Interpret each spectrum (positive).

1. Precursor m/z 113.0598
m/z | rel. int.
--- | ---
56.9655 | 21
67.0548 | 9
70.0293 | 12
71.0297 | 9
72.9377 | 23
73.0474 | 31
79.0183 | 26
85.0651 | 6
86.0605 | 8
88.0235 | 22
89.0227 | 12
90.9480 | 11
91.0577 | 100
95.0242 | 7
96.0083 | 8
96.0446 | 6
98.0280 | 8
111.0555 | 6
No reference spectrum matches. No confident formula. Small ions: 85.0651 C5H9O+, 70.0293 C3H4NO+, 67.0548 C5H7+. Eluted at 227 s.

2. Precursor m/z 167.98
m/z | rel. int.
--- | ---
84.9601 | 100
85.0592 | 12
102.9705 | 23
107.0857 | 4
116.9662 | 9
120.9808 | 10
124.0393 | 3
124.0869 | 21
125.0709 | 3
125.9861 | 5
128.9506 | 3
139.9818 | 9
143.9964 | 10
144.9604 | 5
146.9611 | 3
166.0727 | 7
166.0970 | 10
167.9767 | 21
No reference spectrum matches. No confident formula. Eluted at 234 s.

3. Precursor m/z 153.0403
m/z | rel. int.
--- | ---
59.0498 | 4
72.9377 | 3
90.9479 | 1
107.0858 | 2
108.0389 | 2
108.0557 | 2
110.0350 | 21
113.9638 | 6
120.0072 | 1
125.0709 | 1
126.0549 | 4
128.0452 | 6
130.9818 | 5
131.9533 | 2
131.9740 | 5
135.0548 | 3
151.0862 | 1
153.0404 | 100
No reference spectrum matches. No confident formula. Small ions: 110.0350 C4H4N3O+. Eluted at 238 s.

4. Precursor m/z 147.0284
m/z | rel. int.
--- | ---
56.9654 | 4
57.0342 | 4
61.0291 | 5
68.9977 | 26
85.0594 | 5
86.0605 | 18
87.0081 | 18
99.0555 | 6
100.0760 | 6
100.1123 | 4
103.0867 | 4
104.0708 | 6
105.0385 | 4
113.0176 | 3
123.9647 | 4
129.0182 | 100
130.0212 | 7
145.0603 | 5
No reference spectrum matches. No confident formula. Small ions: 87.0081 C3H3O3+. Eluted at 238 s.

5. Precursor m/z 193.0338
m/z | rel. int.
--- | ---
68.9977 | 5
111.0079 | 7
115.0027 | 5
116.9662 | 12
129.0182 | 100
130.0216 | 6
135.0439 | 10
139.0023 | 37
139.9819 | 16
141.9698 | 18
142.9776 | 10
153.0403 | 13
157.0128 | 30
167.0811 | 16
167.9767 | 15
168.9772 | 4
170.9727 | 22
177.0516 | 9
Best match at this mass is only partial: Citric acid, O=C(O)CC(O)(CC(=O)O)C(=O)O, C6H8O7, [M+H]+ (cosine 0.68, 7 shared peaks). No confident formula. Eluted at 239 s.

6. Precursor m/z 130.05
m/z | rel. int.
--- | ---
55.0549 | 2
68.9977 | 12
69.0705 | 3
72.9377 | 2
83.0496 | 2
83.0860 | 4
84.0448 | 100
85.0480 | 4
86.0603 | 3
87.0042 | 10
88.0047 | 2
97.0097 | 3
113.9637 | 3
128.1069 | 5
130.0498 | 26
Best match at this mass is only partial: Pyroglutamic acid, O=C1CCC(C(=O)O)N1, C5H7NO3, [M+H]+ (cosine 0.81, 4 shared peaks). No confident formula. Small ions: 84.0448 C4H6NO+. Often a marker: 84.0448 (glutamate or glutamine fragment); isomers are possible. Eluted at 241 s.

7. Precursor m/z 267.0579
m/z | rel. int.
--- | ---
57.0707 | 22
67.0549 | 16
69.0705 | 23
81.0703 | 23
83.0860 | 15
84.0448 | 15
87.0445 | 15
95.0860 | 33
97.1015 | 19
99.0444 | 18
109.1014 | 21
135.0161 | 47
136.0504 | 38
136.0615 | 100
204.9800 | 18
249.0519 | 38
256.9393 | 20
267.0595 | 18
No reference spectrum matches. No confident formula. Small ions: 99.0444 C5H7O2+, 87.0445 C4H7O2+, 84.0448 C4H6NO+, 67.0549 C5H7+. Often a marker: 84.0448 (glutamate or glutamine fragment); isomers are possible. Eluted at 244 s.

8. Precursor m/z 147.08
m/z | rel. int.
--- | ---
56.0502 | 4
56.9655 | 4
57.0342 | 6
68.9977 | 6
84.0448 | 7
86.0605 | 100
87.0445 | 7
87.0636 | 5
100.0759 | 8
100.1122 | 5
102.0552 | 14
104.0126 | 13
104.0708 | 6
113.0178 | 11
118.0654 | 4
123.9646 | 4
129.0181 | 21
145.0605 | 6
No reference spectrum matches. No confident formula. Small ions: 100.1122 C6H14N+, 57.0342 C3H5O+. Eluted at 244 s.

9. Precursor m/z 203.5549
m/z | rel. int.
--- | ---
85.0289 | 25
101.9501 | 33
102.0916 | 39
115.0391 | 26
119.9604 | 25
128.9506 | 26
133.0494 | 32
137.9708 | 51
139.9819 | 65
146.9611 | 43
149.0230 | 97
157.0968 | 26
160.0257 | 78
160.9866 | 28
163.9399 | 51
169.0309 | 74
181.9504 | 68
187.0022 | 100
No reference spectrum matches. No confident formula. Eluted at 245 s.

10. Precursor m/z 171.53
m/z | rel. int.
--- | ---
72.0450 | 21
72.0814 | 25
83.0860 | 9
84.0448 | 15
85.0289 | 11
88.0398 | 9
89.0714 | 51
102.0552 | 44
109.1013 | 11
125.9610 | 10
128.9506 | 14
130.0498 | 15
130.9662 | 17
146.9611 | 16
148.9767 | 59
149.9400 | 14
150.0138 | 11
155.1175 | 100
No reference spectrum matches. No confident formula. Eluted at 245 s.

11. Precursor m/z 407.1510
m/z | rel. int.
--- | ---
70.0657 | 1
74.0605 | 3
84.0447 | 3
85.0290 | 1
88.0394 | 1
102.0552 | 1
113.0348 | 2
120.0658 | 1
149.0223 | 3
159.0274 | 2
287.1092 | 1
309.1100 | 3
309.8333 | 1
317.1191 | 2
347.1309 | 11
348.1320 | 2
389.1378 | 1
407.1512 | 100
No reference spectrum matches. No confident formula. Small ions: 120.0658 C4H10NO3+, 113.0348 C4H5N2O2+, 102.0552 C4H8NO2+, 88.0394 C3H6NO2+, 85.0290 C4H5O2+, 84.0447 C4H6NO+, 74.0605 C3H8NO+, 70.0657 C4H8N+. Often a marker: 84.0447 (glutamate or glutamine fragment); isomers are possible. Eluted at 248 s.

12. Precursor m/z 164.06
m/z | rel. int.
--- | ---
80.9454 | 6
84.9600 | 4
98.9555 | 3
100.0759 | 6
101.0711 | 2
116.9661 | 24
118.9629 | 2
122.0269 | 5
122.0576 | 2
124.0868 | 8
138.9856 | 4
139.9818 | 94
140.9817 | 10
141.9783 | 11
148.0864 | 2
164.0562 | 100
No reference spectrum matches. No confident formula. Small ions: 100.0759 C5H10NO+. Eluted at 252 s.

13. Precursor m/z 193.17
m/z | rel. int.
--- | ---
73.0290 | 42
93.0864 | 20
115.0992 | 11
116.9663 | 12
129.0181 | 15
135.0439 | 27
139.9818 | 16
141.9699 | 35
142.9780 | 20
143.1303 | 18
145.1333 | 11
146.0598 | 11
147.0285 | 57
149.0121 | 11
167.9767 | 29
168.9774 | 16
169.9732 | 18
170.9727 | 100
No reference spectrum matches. No confident formula. Eluted at 254 s.

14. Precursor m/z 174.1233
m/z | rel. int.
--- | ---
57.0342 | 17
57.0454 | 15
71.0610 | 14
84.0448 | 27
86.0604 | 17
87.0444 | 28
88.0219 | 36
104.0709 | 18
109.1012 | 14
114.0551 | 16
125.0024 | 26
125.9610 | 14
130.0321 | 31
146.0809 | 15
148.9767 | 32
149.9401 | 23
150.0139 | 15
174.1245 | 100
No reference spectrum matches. No confident formula. Small ions: 114.0551 C5H8NO2+, 104.0709 C4H10NO2+, 87.0444 C4H7O2+, 86.0604 C4H8NO+, 84.0448 C4H6NO+, 71.0610 C3H7N2+, 57.0454 C2H5N2+, 57.0342 C3H5O+. Often a marker: 84.0448 (glutamate or glutamine fragment); isomers are possible. Eluted at 259 s.

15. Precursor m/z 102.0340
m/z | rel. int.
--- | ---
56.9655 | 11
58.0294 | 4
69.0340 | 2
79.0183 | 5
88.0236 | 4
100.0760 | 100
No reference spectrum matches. No confident formula. Eluted at 261 s.

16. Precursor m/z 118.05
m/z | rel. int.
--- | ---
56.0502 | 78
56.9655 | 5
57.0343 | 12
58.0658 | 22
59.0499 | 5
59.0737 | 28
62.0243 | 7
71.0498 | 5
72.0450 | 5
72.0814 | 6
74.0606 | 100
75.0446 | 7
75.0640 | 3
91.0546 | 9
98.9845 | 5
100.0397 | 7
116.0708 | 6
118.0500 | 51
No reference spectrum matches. No confident formula. Small ions: 100.0397 C4H6NO2+, 75.0446 C3H7O2+, 74.0606 C3H8NO+, 72.0450 C3H6NO+, 71.0498 C4H7O+, 58.0658 C3H8N+. Eluted at 264 s.

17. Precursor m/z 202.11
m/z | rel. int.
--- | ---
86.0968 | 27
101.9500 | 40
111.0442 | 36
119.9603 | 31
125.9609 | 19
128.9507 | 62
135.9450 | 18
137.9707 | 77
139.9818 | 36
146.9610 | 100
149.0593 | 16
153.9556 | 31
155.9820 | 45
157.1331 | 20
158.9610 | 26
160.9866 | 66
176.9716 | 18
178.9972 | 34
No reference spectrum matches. No confident formula. Small ions: 86.0968 C5H12N+. Often a marker: 86.0968 (leucine or isoleucine immonium); isomers are possible. Eluted at 266 s.

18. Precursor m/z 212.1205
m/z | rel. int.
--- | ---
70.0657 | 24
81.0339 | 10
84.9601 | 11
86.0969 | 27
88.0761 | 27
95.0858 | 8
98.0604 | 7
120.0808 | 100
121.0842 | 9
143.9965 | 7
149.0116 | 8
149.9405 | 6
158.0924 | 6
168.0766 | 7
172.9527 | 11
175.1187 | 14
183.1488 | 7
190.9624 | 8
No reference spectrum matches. No confident formula. Small ions: 120.0808 C8H10N+, 95.0858 C7H11+, 86.0969 C5H12N+, 70.0657 C4H8N+. Often a marker: 120.0808 (phenylalanine immonium), 86.0969 (leucine or isoleucine immonium), 70.0657 (proline immonium); isomers are possible. Eluted at 272 s.

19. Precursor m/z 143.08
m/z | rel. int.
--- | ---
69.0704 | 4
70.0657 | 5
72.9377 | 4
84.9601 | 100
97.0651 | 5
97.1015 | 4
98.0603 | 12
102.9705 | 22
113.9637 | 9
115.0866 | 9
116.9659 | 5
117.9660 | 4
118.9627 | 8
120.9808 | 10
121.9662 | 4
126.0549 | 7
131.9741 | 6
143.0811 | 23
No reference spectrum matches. No confident formula. Small ions: 126.0549 C6H8NO2+, 115.0866 C5H11N2O+, 98.0603 C5H8NO+. Eluted at 272 s.

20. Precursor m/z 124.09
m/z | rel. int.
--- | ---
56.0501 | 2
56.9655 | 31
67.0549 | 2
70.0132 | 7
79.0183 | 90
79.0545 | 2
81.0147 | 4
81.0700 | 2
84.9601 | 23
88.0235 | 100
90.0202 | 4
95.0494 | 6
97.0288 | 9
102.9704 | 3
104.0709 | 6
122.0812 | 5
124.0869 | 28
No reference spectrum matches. No confident formula. Small ions: 95.0494 C6H7O+. Eluted at 286 s.

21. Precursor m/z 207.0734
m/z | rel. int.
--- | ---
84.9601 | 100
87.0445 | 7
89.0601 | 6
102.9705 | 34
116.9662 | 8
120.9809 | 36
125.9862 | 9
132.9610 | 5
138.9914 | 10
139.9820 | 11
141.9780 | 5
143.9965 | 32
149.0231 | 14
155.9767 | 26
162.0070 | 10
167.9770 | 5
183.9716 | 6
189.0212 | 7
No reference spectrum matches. No confident formula. Small ions: 89.0601 C4H9O2+, 87.0445 C4H7O2+. Eluted at 287 s.

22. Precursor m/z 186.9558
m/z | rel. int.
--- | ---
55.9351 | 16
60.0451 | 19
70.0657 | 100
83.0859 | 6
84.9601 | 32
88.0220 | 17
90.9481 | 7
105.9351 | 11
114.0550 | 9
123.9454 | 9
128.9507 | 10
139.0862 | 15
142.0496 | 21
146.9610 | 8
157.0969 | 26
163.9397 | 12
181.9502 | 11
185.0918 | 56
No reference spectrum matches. No confident formula. Eluted at 288 s.

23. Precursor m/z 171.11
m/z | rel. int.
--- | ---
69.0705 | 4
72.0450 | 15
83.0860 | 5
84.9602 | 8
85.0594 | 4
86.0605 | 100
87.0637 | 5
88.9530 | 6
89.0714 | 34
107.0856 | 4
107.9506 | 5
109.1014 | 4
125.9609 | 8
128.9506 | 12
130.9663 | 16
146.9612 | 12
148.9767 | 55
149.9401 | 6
The ion at 86.0605 would be the monomer if this is a proton-bound dimer. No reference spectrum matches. No confident formula. Small ions: 89.0714 C3H9N2O+. Eluted at 292 s.

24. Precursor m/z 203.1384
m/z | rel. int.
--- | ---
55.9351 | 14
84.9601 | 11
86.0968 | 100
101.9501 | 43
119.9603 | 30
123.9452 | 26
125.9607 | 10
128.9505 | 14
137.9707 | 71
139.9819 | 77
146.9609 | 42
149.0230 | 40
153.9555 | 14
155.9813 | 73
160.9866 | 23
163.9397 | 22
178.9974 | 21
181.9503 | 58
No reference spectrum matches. No confident formula. Small ions: 86.0968 C5H12N+. Often a marker: 86.0968 (leucine or isoleucine immonium); isomers are possible. Eluted at 299 s.

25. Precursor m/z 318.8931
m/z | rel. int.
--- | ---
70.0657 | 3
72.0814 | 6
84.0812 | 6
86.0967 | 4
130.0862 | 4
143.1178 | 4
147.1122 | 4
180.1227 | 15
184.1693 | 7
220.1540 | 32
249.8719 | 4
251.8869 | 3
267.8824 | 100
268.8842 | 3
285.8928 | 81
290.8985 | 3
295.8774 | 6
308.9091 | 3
Reads as inorganic or metal-containing ion. Eluted at 306 s.

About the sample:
Sample origin: Nostoc punctiforme
Acquired on: Q Exactive
Preparation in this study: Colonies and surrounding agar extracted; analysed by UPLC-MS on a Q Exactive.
Medium: BG110 agar (no nitrogen)
Extract: colony and surrounding agar
Genotype: pks2 knockout
Strain: ATCC 29133 (PCC 73102)
Title: Nostoc punctiforme ATCC 29133
Accession: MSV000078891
